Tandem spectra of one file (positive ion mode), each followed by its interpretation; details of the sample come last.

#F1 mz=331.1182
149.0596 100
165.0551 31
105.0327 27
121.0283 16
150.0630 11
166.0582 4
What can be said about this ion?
C18H19O6+; most likely C18H18O6 as [M+H]+. No structure assigned. Class: Benzene and substituted derivatives. A better scan would help confirm this. Retention 5.2 min.
Candidates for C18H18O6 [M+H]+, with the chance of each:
- O=C(OCCOCCOC(=O)c1ccc(O)cc1)c1ccccc1 (in silico): 15%
- O=C(OCCOCCOC(=O)c1ccccc1O)c1ccccc1 (in silico): 6%
- something else: 79%
Assigned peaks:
- m/z 105.0327 C7H5O+
- m/z 121.0283 C7H5O2+
- m/z 149.0596 C9H9O2+
- m/z 165.0551 C9H9O3+

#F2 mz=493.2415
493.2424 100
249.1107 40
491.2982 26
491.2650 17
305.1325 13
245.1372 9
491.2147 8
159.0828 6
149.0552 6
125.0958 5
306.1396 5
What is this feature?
Ion formula probably C24H38NaO9+. A better scan would help confirm this. Retention 5.2 min.

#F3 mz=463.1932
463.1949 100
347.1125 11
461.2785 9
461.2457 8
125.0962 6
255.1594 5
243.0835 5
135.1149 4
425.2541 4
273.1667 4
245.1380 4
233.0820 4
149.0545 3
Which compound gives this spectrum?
Ion formula probably C22H32NaO9+. A better scan would help confirm this. Retention 5.4 min.
Assigned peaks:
- m/z 125.0962 C8H13O+
- m/z 233.0820 C13H13O4+
- m/z 347.1125 C16H20NaO7+
- m/z 463.1949 C22H32NaO9+ (precursor)

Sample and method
Sample origin: Homo sapiens
Mass spectrometer: maXis
Preparation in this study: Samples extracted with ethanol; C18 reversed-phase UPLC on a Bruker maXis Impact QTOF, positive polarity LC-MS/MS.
Method: C18 RP-UPLC maXis Impact positive mode
Material: skin swab
Clinical group: healthy late preterm infant
